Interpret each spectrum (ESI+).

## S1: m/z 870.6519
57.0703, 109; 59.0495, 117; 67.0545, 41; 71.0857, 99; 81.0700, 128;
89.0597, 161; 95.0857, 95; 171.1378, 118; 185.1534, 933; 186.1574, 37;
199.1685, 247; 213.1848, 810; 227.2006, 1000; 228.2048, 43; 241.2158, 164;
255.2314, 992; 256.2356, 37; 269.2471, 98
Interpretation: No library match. No confident formula. Fragments with one fitting formula: 95.0857 C7H11+, 89.0597 C4H9O2+, 81.0700 C6H9+, 71.0857 C5H11+, 59.0495 C3H7O+, 57.0703 C4H9+. tR 9.0 min.

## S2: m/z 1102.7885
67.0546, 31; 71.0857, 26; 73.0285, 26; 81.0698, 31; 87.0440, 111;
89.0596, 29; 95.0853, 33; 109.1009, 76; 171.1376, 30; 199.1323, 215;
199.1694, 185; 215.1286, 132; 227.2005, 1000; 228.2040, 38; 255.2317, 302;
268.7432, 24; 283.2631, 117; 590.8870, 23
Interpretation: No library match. No confident formula. Fragments with one fitting formula: 109.1009 C8H13+, 87.0440 C4H7O2+. tR 9.3 min.

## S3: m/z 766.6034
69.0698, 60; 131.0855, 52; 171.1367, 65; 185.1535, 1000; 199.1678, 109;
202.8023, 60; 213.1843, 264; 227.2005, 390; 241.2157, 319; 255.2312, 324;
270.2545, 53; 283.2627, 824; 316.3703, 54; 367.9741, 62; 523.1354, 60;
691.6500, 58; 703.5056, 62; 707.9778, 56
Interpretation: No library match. No confident formula. Fragments with one fitting formula: 131.0855 C10H11+, 69.0698 C5H9+. tR 9.5 min.

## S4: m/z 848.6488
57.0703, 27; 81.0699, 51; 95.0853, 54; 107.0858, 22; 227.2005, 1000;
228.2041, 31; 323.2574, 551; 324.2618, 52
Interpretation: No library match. No confident formula. Fragments with one fitting formula: 95.0853 C7H11+, 81.0699 C6H9+. tR 9.2 min.

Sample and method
Species: Homo sapiens
Instrument: Q Exactive
Study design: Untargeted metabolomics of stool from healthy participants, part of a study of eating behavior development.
Method: C18 RP-UHPLC, Q Exactive, positive mode
Clinical group: healthy
Material: stool
Extract: ethanol-water (9:1)
Data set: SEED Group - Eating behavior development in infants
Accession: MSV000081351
